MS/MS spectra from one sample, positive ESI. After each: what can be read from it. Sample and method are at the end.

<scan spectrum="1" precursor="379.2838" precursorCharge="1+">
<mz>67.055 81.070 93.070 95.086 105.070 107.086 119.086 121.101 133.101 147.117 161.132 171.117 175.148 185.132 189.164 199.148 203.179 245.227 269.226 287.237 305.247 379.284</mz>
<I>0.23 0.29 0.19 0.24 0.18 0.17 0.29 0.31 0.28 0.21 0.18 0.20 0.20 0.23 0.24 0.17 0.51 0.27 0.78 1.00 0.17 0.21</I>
<label>"C5H7+" "C6H9+" "C7H9+" "C7H11+" "C8H9+" "C8H11+" "C9H11+" "C9H13+" "C10H13+" "C11H15+" "C12H17+" "C13H15+" "C13H19+" "" "C14H21+" "C15H19+" "C15H23+" "C18H29+" "" "" "" "precursor"</label>
</scan>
The ion is C23H39O4+. Likely class: Glycerolipids. (p = 1.00). RT = 24.7 min

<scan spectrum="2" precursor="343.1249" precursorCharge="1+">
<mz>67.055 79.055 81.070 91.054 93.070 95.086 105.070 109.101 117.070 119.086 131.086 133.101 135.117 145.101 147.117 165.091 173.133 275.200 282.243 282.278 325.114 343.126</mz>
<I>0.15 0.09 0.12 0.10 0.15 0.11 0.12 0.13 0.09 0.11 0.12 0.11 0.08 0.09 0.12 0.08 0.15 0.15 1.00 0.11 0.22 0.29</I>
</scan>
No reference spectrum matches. Formula: undetermined. Precursor loses H2O to 325.114. Fragments with one fitting formula: 145.101 C11H13+, 135.117 C10H15+, 133.101 C10H13+, 131.086 C10H11+, 119.086 C9H11+, 117.070 C9H9+, 109.101 C8H13+, 105.070 C8H9+, 95.086 C7H11+, 93.070 C7H9+, 81.070 C6H9+, 79.055 C6H7+, 67.055 C5H7+. RT = 23.3 min

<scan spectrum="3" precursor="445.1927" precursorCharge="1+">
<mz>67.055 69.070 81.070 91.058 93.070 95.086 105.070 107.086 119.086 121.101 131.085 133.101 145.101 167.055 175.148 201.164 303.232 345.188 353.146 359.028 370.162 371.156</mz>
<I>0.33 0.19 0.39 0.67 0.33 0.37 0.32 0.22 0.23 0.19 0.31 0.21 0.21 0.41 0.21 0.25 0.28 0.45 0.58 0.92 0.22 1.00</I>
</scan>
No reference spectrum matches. Formula: undetermined. Precursor loses C2H5NO2 to 370.162. Fragments with one fitting formula: 133.101 C10H13+, 121.101 C9H13+, 119.086 C9H11+, 107.086 C8H11+, 105.070 C8H9+, 95.086 C7H11+, 93.070 C7H9+, 81.070 C6H9+, 69.070 C5H9+, 67.055 C5H7+. RT = 24.7 min

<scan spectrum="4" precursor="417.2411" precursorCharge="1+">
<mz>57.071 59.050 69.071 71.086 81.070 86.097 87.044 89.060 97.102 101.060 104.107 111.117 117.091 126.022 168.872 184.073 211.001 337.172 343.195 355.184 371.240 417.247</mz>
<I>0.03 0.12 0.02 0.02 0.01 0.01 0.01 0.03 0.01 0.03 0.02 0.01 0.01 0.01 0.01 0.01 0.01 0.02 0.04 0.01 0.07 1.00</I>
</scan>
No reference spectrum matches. Formula: undetermined. Fragments with one fitting formula: 117.091 C6H13O2+, 111.117 C8H15+, 104.107 C5H14NO+, 101.060 C5H9O2+, 97.102 C7H13+, 89.060 C4H9O2+, 87.044 C4H7O2+, 86.097 C5H12N+, 81.070 C6H9+, 71.086 C5H11+, 69.071 C5H9+. Possible markers: 104.107 (choline), 89.060 (polyethylene glycol unit). RT = 23.8 min

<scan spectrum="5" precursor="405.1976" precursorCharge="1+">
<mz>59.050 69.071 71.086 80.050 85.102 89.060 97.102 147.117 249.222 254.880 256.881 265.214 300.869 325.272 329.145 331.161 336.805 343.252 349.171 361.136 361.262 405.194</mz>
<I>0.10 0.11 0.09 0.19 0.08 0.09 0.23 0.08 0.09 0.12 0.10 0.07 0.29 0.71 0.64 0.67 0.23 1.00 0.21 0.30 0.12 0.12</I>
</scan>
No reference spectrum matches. Formula: undetermined. Fragments with one fitting formula: 147.117 C11H15+, 97.102 C7H13+, 89.060 C4H9O2+, 85.102 C6H13+, 80.050 C5H6N+, 71.086 C5H11+, 69.071 C5H9+. RT = 25.3 min

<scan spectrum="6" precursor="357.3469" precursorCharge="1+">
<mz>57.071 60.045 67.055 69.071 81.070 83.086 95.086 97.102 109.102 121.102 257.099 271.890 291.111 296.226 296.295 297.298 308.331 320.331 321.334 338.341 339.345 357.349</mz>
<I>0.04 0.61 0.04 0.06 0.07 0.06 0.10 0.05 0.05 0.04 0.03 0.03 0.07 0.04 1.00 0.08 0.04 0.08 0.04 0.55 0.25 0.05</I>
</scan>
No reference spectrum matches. Formula: undetermined. Fragments with one fitting formula: 95.086 C7H11+, 83.086 C6H11+, 81.070 C6H9+, 69.071 C5H9+. RT = 25.2 min

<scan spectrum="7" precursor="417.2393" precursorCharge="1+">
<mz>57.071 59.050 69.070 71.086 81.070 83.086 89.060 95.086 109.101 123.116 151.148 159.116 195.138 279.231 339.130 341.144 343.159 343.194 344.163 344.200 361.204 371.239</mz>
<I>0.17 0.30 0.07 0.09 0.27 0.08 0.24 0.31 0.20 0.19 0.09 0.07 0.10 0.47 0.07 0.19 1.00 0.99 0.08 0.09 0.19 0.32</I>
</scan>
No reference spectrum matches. Formula: undetermined. Fragments with one fitting formula: 109.101 C8H13+, 95.086 C7H11+, 89.060 C4H9O2+, 83.086 C6H11+, 81.070 C6H9+, 71.086 C5H11+, 69.070 C5H9+, 57.071 C4H9+. Possible markers: 89.060 (polyethylene glycol unit). RT = 24.7 min

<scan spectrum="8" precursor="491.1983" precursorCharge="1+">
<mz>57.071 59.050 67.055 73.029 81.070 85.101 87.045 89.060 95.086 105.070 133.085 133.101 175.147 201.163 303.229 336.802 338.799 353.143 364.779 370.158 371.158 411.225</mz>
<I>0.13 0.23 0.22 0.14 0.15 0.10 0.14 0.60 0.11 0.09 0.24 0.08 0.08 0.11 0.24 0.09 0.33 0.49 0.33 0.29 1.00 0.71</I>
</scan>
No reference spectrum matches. Candidate ion formulas, none certain: C19H31N4O11+ (82% of fragment height). Fragments with one fitting formula: 105.070 C8H9+, 95.086 C7H11+, 89.060 C4H9O2+, 87.045 C4H7O2+, 85.101 C6H13+, 81.070 C6H9+, 73.029 C3H5O2+, 67.055 C5H7+, 59.050 C3H7O+, 57.071 C4H9+. Possible markers: 89.060 (polyethylene glycol unit). RT = 24.7 min

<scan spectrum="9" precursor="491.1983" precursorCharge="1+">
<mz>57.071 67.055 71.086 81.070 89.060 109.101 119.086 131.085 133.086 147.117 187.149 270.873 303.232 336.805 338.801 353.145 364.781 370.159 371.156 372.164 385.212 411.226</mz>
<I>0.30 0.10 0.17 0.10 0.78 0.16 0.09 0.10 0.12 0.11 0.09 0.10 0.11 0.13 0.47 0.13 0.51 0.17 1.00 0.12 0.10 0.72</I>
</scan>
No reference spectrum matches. Candidate ion formulas, none certain: C19H31N4O11+ (75% of fragment height). Fragments with one fitting formula: 147.117 C11H15+, 133.086 C6H13O3+, 131.085 C10H11+, 119.086 C9H11+, 109.101 C8H13+, 89.060 C4H9O2+, 81.070 C6H9+, 71.086 C5H11+, 67.055 C5H7+, 57.071 C4H9+. Possible markers: 89.060 (polyethylene glycol unit). RT = 25.1 min

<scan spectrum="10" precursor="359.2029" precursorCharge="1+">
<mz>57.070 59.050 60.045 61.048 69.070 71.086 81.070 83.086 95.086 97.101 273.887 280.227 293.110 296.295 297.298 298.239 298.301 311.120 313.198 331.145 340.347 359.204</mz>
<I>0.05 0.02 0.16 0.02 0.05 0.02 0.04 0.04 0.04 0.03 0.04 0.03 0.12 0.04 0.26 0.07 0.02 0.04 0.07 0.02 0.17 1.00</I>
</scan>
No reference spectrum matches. Formula: undetermined. Precursor loses CH2O2 to 313.198. Fragments with one fitting formula: 97.101 C7H13+, 95.086 C7H11+, 83.086 C6H11+, 81.070 C6H9+, 71.086 C5H11+, 69.070 C5H9+, 59.050 C3H7O+, 57.070 C4H9+. RT = 24.9 min

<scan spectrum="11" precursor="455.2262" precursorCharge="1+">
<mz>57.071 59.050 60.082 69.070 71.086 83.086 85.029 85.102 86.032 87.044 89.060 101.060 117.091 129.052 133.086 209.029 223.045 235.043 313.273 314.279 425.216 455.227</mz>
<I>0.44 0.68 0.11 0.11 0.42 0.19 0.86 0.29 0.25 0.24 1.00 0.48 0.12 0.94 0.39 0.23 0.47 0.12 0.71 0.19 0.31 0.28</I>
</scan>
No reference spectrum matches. Formula: undetermined. Precursor loses CH2O to 425.216. Fragments with one fitting formula: 117.091 C6H13O2+, 101.060 C5H9O2+, 89.060 C4H9O2+, 87.044 C4H7O2+, 85.102 C6H13+, 85.029 C4H5O2+, 83.086 C6H11+, 71.086 C5H11+, 69.070 C5H9+, 60.082 C3H10N+. Possible markers: 89.060 (polyethylene glycol unit), 85.029 (the acylcarnitine marker). RT = 24.7 min

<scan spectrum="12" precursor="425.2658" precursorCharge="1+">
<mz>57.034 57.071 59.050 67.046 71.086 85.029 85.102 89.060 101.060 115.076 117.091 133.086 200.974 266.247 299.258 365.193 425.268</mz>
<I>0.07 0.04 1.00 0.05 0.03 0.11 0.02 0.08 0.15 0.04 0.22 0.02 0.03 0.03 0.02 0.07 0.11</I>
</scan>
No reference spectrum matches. Candidate ion formulas, none certain: C20H42O7P+ (59% of fragment height). Fragments with one fitting formula: 117.091 C6H13O2+, 101.060 C5H9O2+, 89.060 C4H9O2+, 85.029 C4H5O2+. RT = 24.8 min

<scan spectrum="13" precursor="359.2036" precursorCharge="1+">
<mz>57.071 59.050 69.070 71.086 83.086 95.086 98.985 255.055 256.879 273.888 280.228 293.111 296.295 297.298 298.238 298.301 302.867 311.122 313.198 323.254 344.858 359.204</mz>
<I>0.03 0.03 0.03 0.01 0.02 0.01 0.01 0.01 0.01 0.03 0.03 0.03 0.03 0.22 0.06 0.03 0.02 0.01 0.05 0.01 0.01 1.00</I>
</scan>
Tentative composition C16H32NaO7+. This spectrum alone may not be enough to confirm it. RT = 25.6 min

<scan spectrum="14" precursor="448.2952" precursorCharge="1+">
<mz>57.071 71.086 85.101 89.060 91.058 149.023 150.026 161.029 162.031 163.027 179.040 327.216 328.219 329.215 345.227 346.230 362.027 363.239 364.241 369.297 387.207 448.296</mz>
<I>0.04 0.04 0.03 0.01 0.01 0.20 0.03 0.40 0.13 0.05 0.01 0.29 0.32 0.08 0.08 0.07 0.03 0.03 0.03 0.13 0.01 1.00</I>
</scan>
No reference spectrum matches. Formula: undetermined. Fragments with one fitting formula: 85.101 C6H13+, 71.086 C5H11+, 57.071 C4H9+. RT = 24.7 min

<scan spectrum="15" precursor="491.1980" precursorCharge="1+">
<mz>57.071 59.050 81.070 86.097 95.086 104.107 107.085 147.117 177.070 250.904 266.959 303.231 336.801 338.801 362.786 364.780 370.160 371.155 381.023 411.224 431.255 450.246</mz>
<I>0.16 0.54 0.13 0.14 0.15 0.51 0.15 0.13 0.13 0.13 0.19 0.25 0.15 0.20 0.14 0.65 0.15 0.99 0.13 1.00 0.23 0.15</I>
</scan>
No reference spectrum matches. Formula: undetermined. Fragments with one fitting formula: 147.117 C11H15+, 104.107 C5H14NO+, 95.086 C7H11+, 86.097 C5H12N+, 81.070 C6H9+, 59.050 C3H7O+. Possible markers: 104.107 (choline). RT = 23.9 min

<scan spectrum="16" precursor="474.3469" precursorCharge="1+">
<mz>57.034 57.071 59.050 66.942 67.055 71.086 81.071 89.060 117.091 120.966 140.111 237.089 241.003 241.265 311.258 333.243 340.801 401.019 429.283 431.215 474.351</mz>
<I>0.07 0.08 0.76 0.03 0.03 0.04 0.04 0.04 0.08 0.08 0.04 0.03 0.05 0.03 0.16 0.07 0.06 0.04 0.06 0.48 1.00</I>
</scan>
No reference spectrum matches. Formula: undetermined. Fragments with one fitting formula: 117.091 C6H13O2+, 89.060 C4H9O2+, 81.071 C6H9+, 71.086 C5H11+, 57.071 C4H9+. RT = 23.8 min

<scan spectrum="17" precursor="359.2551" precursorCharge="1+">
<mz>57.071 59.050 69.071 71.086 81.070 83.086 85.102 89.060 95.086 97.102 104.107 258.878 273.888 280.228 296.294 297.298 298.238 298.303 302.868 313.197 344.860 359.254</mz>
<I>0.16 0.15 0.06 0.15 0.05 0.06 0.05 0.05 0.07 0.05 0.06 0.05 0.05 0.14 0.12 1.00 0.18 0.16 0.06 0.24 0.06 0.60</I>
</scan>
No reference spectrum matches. Formula: undetermined. Fragments with one fitting formula: 104.107 C5H14NO+, 97.102 C7H13+, 95.086 C7H11+, 83.086 C6H11+, 81.070 C6H9+, 71.086 C5H11+, 69.071 C5H9+, 59.050 C3H7O+, 57.071 C4H9+. RT = 23.8 min

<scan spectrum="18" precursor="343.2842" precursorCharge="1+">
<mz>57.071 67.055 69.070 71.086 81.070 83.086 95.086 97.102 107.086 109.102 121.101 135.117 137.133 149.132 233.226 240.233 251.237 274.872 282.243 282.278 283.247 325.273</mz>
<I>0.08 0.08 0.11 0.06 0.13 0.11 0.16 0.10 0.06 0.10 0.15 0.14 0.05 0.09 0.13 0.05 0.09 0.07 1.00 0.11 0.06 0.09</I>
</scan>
The ion is C20H39O4+. RT = 25.4 min

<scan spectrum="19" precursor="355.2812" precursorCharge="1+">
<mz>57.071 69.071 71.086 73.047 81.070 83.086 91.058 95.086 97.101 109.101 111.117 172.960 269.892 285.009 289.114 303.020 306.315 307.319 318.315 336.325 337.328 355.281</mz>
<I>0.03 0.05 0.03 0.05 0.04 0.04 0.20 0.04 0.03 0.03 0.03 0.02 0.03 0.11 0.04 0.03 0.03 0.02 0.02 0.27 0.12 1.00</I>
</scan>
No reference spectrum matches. Formula: undetermined. Fragments with one fitting formula: 111.117 C8H15+, 109.101 C8H13+, 97.101 C7H13+, 95.086 C7H11+, 83.086 C6H11+, 81.070 C6H9+, 71.086 C5H11+, 69.071 C5H9+, 57.071 C4H9+. RT = 24.3 min

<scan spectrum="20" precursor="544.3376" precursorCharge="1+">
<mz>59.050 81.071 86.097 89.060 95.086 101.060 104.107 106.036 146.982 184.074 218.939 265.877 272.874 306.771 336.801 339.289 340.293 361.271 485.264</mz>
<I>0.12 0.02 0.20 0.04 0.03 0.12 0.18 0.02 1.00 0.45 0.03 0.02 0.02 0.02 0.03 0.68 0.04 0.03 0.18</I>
<label>"C3H7O+" "" "C5H12N+" "" "" "C5H9O2+" "C5H14NO+" "" "C2H5NaO4P+" "" "" "" "" "" "" "C19H40NaO3+" "" "" "C23H43NaO7P+ (C3H9N lost)"</label>
</scan>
Probably LPC 18:1, C26H52NO7P, as [M+Na]+. (p = 0.79). RT = 24.1 min

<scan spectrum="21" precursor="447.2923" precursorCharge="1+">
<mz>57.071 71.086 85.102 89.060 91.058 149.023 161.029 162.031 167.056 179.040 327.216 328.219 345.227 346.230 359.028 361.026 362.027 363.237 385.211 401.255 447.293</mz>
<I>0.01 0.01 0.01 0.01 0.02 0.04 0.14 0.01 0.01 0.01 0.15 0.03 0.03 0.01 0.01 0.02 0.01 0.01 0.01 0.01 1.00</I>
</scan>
The ion is C21H44NaO8+. Another ion of the same compound would help confirm this. RT = 24.8 min

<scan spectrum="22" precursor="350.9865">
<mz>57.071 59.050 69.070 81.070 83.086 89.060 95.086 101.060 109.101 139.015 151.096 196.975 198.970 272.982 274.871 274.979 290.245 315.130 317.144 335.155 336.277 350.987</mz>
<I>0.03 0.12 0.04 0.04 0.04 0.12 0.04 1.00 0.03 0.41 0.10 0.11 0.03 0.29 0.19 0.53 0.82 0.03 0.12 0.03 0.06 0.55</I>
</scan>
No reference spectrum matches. Formula: undetermined. Fragments with one fitting formula: 101.060 C5H9O2+, 89.060 C4H9O2+, 59.050 C3H7O+. RT = 24.5 min

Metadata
Organism or sample type: Vulcanidas insolatus
Mass spectrometer: Q Exactive
Preparation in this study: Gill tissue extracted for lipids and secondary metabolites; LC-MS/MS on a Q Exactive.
Run details: material: gill tissue
Project: Bathymodiolus comp
